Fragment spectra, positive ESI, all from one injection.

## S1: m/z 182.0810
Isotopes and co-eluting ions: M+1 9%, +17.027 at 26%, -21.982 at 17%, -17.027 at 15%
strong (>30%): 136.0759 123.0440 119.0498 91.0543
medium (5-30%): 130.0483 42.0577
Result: [M+H]+ of C9H11NO3, probably Tyrosine, NC(Cc1ccc(O)cc1)C(=O)O. Likely class: Carboxylic acids and derivatives. Elutes at 14.9 min. Collision energy 50.
Structure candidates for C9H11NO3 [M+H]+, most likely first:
- Tyrosine, NC(Cc1ccc(O)cc1)C(=O)O 0.89
- none of these 0.11
Annotated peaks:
- m/z 91.0543 C7H7+ benzyl/tropylium
- m/z 119.0498 C8H7O+
- m/z 123.0440 C7H7O2+
- m/z 136.0759 C8H10NO+ tyrosine immonium

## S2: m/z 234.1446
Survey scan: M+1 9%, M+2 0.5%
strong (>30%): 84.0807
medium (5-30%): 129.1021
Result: [M+H]+ of C9H19N3O4; probably Seryl-lysine, NCCCCC(NC(=O)C(N)CO)C(=O)O or a near isomer. Likely class: Carboxylic acids and derivatives. Elutes at 14.9 min. Collision energy 50.
Structure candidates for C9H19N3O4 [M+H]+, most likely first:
- Seryl-lysine, NCCCCC(NC(=O)C(N)CO)C(=O)O 0.76
- none of these 0.24
Annotated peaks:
- m/z 84.0807 C5H10N+
- m/z 129.1021 C6H13N2O+

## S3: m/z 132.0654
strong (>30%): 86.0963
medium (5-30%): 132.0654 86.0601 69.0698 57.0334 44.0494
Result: Ion formula C5H10NO3+; adduct and structure open. Much of the strong signal is not assigned to this ion. The spectrum may be mixed. Elutes at 14.9 min. Collision energy 50.

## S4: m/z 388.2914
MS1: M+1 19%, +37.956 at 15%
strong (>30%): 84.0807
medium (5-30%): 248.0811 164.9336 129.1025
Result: Tentative composition C18H38N5O4+. Elutes at 14.9 min. Collision energy 50.
Structure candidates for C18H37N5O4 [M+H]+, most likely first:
- COC(=O)C(NC(=O)C(CCCCN)NC(=O)C(N)CCCCN)C(C)C (in silico) 0.07
- lysylisoleucyllysine, CCC(C)C(NC(=O)C(N)CCCCN)C(=O)NC(CCCCN)C(=O)O 0.07
- Lys-Lys-Ile, CCC(C)C(NC(=O)C(CCCCN)NC(=O)C(N)CCCCN)C(=O)O 0.05
- Lys-Lys-Leu, CC(C)CC(NC(=O)C(CCCCN)NC(=O)C(N)CCCCN)C(=O)O 0.05
- none of these 0.76
Annotated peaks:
- m/z 84.0807 C5H10N+
- m/z 129.1025 C6H13N2O+

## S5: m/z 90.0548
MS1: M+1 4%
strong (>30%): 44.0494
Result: Likely formula C3H7NO2 ([M+H]+, ion C3H8NO2+). Elutes at 14.9 min. Collision energy 50.
Structure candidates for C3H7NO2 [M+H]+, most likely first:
- Alanine, CC(N)C(=O)O 0.34
- beta-Alanine, NCCC(=O)O 0.03
- none of these 0.63
Annotated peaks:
- m/z 44.0494 C2H6N+

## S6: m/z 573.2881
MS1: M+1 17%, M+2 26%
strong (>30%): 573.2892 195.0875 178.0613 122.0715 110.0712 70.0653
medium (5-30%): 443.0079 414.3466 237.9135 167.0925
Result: Likely formula C25H36N10O6 ([M+H]+, ion C25H37N10O6+). Likely class: Polypeptides. Elutes at 14.9 min. Collision energy 50.
Structure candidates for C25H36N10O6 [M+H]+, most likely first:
- NCC(=O)NC(Cc1cnc[nH]1)C(=O)NC(CCCN=C(N)N)C(=O)NCC(=O)NC(Cc1ccccc1)C(=O)O 0.15
- N=C(N)NCCCC(NC(=O)CNC(=O)C(Cc1cnc[nH]1)NC(=O)CN)C(=O)NC(Cc1ccccc1)C(=O)O (in silico) 0.04
- none of these 0.81
Annotated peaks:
- m/z 70.0653 C4H8N+
- m/z 110.0712 C5H8N3+
- m/z 122.0715 C6H8N3+
- m/z 167.0925 C7H11N4O+
- m/z 178.0613 C8H8N3O2+
- m/z 195.0875 C8H11N4O2+
- m/z 573.2892 C25H37N10O6+ (precursor)

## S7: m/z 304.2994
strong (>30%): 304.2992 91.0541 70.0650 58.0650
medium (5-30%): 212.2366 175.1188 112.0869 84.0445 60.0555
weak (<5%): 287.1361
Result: [M]+ of C21H38N; a weak lead is Benzododecinium, CCCCCCCCCCCC[N+](C)(C)Cc1ccccc1 or something close to it. The call may need more than this one scan. The spectrum may be mixed. Elutes at 14.9 min. Collision energy 50.
Structure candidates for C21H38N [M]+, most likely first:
- Benzododecinium, CCCCCCCCCCCC[N+](C)(C)Cc1ccccc1 0.50
- none of these 0.50
Annotated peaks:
- m/z 58.0650 C3H8N+
- m/z 70.0650 C4H8N+
- m/z 91.0541 C7H7+
- m/z 212.2366 C14H30N+
- m/z 304.2992 C21H38N+ (precursor)

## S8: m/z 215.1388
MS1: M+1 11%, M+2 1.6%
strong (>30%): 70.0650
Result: [M+H]+ of C10H18N2O3; probably H-Pro-Val-OH, CC(C)C(NC(=O)C1CCCN1)C(=O)O or a near isomer. Likely class: Carboxylic acids and derivatives. Elutes at 14.9 min. Collision energy 50.
Structure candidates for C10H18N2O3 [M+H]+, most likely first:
- H-Pro-Val-OH, CC(C)C(NC(=O)C1CCCN1)C(=O)O 0.78
- none of these 0.22
Annotated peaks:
- m/z 70.0650 C4H8N+

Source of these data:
Acquired on: Thermo Orbitrap Exploris 240
Run type: pooled QC
This injection: material: Bacterial cells
Dataset: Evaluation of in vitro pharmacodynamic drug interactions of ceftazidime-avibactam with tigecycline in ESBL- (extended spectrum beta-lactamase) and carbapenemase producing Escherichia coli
